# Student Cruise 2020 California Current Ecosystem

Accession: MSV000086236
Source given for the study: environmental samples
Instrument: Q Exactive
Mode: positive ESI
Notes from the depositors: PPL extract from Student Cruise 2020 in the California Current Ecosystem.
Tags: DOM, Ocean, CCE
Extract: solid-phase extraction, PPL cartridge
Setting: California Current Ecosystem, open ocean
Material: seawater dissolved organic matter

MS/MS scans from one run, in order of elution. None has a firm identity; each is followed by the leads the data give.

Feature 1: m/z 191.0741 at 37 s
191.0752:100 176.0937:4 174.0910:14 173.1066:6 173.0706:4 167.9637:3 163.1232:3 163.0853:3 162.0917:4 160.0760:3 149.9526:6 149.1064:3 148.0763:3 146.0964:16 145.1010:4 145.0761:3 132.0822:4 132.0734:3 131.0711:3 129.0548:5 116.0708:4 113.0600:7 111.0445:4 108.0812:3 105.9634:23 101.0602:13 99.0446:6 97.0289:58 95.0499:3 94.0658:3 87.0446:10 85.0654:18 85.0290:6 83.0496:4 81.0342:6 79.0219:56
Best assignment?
Small ions: 129.0548 C6H9O3+, 116.0708 C5H10NO2+, 113.0600 C6H9O2+, 101.0602 C5H9O2+, 99.0446 C5H7O2+, 87.0446 C4H7O2+, 85.0654 C5H9O+, 85.0290 C4H5O2+, 83.0496 C5H7O+. No formula scored well. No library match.

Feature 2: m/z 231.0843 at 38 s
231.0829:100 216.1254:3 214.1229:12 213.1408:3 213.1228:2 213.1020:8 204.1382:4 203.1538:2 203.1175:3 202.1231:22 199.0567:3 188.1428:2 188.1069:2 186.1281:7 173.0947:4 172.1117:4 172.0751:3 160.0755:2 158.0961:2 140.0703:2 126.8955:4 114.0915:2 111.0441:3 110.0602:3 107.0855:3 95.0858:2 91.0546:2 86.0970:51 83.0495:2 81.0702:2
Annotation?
Small ions: 110.0602 C6H8NO+, 107.0855 C8H11+. No formula scored well. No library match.

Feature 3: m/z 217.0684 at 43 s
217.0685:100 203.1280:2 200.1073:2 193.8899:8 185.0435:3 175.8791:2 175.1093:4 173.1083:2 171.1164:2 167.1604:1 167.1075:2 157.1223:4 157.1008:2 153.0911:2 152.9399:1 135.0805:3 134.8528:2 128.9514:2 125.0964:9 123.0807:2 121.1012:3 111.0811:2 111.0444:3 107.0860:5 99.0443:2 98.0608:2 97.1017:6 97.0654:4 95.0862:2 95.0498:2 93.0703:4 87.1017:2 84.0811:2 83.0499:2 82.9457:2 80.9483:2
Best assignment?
Precursor loses CH4O to 185.0435. Small ions: 98.0608 C5H8NO+, 93.0703 C7H9+. No formula scored well. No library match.

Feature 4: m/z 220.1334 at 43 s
220.1333:100[C13H18NO2+ precursor] 203.0805:1 202.1597:1 202.1429:2 202.1228:7[C13H16NO+ (H2O lost)] 202.1068:2 196.8482:1 188.0921:2 175.0867:3 174.1277:2[C12H16N+ (CH2O2 lost)] 174.0907:1 170.1174:1[C9H16NO2+ (C4H2 lost)] 170.0810:4 160.1109:1 160.0980:1 152.0707:1[C8H10NO2+ (C5H8 lost)] 146.0814:1 142.0865:1[C7H12NO2+ (C6H6 lost)] 128.0706:5[C6H10NO2+ (C7H8 lost)] 126.0552:2[C6H8NO2+ (C7H10 lost)] 125.0598:2[C7H9O2+ (C6H9N lost)] 124.0760:1[C7H10NO+ (C6H8O lost)] 115.0758:2[C6H11O2+ (C7H7N lost)] 113.0599:1[C6H9O2+ (C7H9N lost)] 111.0446:4[C6H7O2+ (C7H11N lost)] 110.0604:3[C6H8NO+ (C7H10O lost)] 101.0602:2[C5H9O2+ (C8H9N lost)] 99.0444:3[C5H7O2+ (C8H11N lost)] 98.0604:1[C5H8NO+ (C8H10O lost)] 97.0651:3[C6H9O+ (C7H9NO lost)] 97.0289:1[C5H5O2+ (C8H13N lost)] 86.0605:1[C4H8NO+ (C9H10O lost)] 85.0288:3[C4H5O2+ (C9H13N lost)] 84.0813:1[C5H10N+ (C8H8O2 lost)] 84.0450:1[C4H6NO+ (C9H12O lost)] 83.0498:4[C5H7O+ (C8H11NO lost)]
What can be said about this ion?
Ion C13H18NO2+, likely [M+H]+ of C13H17NO2; structure open.

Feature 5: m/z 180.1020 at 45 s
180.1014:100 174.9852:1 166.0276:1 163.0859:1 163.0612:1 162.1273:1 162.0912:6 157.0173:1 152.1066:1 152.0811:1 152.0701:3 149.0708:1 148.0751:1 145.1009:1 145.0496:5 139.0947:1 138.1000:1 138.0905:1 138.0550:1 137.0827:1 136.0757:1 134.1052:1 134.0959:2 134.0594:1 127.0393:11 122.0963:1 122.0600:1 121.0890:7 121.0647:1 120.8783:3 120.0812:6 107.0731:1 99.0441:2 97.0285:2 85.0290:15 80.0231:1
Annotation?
Precursor loses H2O to 162.0912, C2H4 to 152.0701, CH2O2 to 134.0959, C2H4O2 to 120.0812. Small ions: 137.0827 C6H9N4+, 136.0757 C8H10NO+, 122.0963 C8H12N+, 122.0600 C7H8NO+, 121.0647 C8H9O+, 120.0812 C8H10N+, 99.0441 C5H7O2+, 97.0285 C5H5O2+, 85.0290 C4H5O2+. No formula scored well. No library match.

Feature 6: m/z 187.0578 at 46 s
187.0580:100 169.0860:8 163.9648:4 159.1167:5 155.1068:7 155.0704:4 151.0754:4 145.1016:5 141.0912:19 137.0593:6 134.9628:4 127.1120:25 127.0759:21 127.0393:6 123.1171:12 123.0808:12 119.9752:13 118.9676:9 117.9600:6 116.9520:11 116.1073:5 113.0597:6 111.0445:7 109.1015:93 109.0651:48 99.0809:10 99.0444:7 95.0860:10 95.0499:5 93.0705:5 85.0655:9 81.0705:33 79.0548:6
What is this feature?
Tentative composition C6H12NaO5+. This scan alone may not settle the call. Some main peaks are unassigned, so the spectrum may be mixed.

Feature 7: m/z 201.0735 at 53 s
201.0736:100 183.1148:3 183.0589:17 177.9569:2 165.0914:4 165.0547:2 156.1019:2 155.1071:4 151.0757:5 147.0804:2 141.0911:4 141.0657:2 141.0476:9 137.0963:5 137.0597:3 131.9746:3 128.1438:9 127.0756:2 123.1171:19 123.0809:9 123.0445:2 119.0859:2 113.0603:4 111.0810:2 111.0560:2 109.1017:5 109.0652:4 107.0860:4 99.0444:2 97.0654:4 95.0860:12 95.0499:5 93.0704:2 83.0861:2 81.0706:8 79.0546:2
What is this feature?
Tentative composition C7H14NaO5+. This scan alone may not settle the call.

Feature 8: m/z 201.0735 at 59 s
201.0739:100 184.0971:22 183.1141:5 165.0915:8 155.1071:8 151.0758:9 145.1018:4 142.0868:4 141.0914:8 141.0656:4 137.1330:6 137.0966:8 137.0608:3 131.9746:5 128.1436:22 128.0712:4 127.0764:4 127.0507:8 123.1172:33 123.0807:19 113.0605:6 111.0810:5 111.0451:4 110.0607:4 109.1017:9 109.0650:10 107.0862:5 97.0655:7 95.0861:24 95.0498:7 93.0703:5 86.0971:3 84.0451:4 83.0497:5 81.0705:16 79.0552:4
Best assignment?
Small ions: 128.0712 C6H10NO2+, 127.0507 C5H7N2O2+, 110.0607 C6H8NO+, 84.0451 C4H6NO+. No formula scored well. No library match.
